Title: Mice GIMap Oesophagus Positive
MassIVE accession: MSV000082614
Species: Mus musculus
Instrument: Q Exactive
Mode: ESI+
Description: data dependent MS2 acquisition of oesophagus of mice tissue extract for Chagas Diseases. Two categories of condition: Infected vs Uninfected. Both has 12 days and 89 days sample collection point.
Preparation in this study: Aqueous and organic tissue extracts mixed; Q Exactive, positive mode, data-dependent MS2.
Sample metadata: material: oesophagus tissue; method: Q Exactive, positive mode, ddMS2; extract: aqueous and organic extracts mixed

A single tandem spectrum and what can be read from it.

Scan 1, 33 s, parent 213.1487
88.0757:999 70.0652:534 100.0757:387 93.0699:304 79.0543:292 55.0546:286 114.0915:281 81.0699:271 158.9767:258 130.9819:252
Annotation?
Small ions: 93.0699 C7H9+, 81.0699 C6H9+, 79.0543 C6H7+, 55.0546 C4H7+.
